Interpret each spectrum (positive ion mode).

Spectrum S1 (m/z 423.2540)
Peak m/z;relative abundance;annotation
106.9900;0.01;
134.9851;0.28;C3H4O4P+
152.9959;0.23;C3H6O5P+
162.9803;0.41;C4H4O5P+
163.9837;0.02;
180.9908;1.00;C4H6O6P+
181.9944;0.05;
182.9955;0.01;
199.0016;0.04;
237.0533;0.04;
-> [M+H]+ of C20H39O7P; best candidate, uncertain: dibutyl 2-dibutoxyphosphorylbutanedioate, CCCCOC(=O)CC(C(=O)OCCCC)P(=O)(OCCCC)OCCCC. Likely class: Organic phosphonic acids and derivatives. Elutes at 7.2 min.
Chance of each structure for C20H39O7P [M+H]+: dibutyl 2-dibutoxyphosphorylbutanedioate, CCCCOC(=O)CC(C(=O)OCCCC)P(=O)(OCCCC)OCCCC: 0.64; something else: 0.36

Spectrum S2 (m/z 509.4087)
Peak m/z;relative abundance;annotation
71.0862;0.08;C5H11+
85.1019;0.20;C6H13+
89.0604;0.64;
104.1089;0.10;
133.0867;1.00;
177.1131;0.26;
184.0779;0.09;
333.1895;0.08;
475.8120;0.08;
507.3363;0.14;
-> C27H57O8+; most likely C27H56O8 as [M+H]+. No structure assigned. This scan alone may not settle the call. Elutes at 7.1 min.
Chance of each structure for C27H56O8 [M+H]+: CCCCCCCCCCCCCOCCOCCOCCOCCOCCOCCOCCO: 0.14; CCCCCCCCCCCC(C)OCCOCCOCCOCCOCCOCCOCCO (in silico): 0.06; CC(C)CCCCCCCCCCOCCOCCOCCOCCOCCOCCOCCO: 0.03; something else: 0.77

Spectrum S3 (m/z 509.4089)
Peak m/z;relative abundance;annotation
85.1021;0.17;C6H13+
89.0601;0.77;
133.0867;1.00;
134.0903;0.08;
177.1128;0.34;
296.1914;0.11;
405.1399;0.08;
423.1499;0.09;
445.2303;0.08;
507.3123;0.22;
-> C27H57O8+; most likely C27H56O8 as [M+H]+. No structure assigned. Elutes at 7.2 min.
Chance of each structure for C27H56O8 [M+H]+: CCCCCCCCCCCCCOCCOCCOCCOCCOCCOCCOCCO: 0.14; CC(C)CCCCCCCCCCOCCOCCOCCOCCOCCOCCOCCO: 0.08; something else: 0.78

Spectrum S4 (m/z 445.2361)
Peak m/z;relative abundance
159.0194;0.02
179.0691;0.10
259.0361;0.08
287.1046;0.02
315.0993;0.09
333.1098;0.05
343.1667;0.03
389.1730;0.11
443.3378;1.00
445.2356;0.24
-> Tentative composition C20H39NaO7P+. This scan alone may not settle the call. Some main peaks are unassigned, so the spectrum may be mixed. Elutes at 7.2 min.

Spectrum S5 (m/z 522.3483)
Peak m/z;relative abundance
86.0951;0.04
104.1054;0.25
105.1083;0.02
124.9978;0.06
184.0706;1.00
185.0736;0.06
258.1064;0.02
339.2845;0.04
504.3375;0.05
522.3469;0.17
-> Tentative composition C26H51NO7P+. What was isolated is the M+2 isotope of that ion. Elutes at 6.3 min.

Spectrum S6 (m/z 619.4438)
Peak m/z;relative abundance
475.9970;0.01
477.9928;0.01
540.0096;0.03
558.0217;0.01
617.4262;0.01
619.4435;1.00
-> Tentative composition C31H64NaO10+. Another ion of the same compound would help confirm this. Elutes at 6.9 min.

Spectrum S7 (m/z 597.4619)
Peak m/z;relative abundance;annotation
85.1014;0.12;C6H13+
89.0605;0.76;C4H9O2+
113.1323;0.06;C8H17+
127.1496;0.07;C9H19+
133.0868;1.00;C6H13O3+
134.0910;0.10;
177.1136;0.43;C8H17O4+
183.2115;0.07;C13H27+
221.1410;0.06;C10H21O5+
531.3904;0.07;C29H55O8+ (C2H10O2 lost)
-> C31H65O10+; most likely C31H64O10 as [M+H]+. No structure assigned. This scan alone may not settle the call. Elutes at 7.1 min.
Chance of each structure for C31H64O10 [M+H]+: CCCCCCCCCCCCCOCCOCCOCCOCCOCCOCCOCCOCCOCCO: 0.21; CC(C)CCCCCCCCCCOCCOCCOCCOCCOCCOCCOCCOCCOCCO: 0.03; something else: 0.76

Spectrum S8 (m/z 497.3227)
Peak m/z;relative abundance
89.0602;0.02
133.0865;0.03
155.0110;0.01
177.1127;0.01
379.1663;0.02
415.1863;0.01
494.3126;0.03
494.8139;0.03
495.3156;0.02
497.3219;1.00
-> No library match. No confident formula. Small ions: 89.0602 C4H9O2+. Possible markers: 89.0602 (polyethylene glycol unit). Elutes at 6.8 min.

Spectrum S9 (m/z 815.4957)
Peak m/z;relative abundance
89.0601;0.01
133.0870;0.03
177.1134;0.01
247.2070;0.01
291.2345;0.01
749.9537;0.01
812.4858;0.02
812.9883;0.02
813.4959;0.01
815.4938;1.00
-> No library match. No confident formula. Small ions: 89.0601 C4H9O2+. Possible markers: 89.0601 (polyethylene glycol unit). Elutes at 6.6 min.

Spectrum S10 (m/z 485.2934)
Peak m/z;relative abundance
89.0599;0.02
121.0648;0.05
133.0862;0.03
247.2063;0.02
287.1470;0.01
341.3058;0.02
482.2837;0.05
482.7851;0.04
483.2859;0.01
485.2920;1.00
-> Tentative composition C22H46O9P+. This scan alone may not settle the call. Elutes at 6.7 min.

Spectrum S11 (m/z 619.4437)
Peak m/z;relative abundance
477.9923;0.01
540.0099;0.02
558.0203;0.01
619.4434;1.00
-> Ion formula C31H64NaO10+; adduct and structure open. Another ion of the same compound would help confirm this. Elutes at 7.0 min.

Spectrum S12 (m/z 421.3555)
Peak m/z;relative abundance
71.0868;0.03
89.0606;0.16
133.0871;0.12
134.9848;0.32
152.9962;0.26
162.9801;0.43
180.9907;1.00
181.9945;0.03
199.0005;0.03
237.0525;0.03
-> Tentative composition C23H49O6+. Some main peaks are unassigned, so the spectrum may be mixed. Elutes at 7.2 min.

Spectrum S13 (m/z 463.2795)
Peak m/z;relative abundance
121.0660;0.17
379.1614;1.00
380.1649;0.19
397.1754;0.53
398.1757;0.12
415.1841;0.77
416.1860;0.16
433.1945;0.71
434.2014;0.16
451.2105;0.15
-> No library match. No confident formula. Elutes at 6.8 min.

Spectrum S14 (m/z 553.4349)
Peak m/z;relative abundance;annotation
85.1029;0.21;C6H13+
89.0608;0.70;C4H9O2+
127.1503;0.07;
133.0867;1.00;C6H13O3+
134.0921;0.15;
177.1134;0.40;C8H17O4+
183.2105;0.10;C13H27+
340.2179;0.10;
487.3638;0.09;C27H51O7+ (C2H10O2 lost)
551.3459;0.09;
-> C29H61O9+; most likely C29H60O9 as [M+H]+. No structure assigned. Likely class: Organooxygen compounds. This scan alone may not settle the call. Elutes at 7.2 min.
Chance of each structure for C29H60O9 [M+H]+: CCCCCCCCCCCCCOCCOCCOCCOCCOCCOCCOCCOCCO: 0.32; CC(C)CCCCCCCCCCOCCOCCOCCOCCOCCOCCOCCOCCO: 0.04; something else: 0.64

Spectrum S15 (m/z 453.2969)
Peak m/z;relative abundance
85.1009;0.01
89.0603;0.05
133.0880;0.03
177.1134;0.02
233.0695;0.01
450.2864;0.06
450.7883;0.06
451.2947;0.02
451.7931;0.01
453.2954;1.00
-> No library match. No confident formula. Small ions: 89.0603 C4H9O2+, 85.1009 C6H13+. Possible markers: 89.0603 (polyethylene glycol unit). Elutes at 6.9 min.

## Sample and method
Sample origin: Homo sapiens
Acquired on: maXis
Treatment: after probiotic supplement
Material: rectal swab
Clinical group: pregnant
Method: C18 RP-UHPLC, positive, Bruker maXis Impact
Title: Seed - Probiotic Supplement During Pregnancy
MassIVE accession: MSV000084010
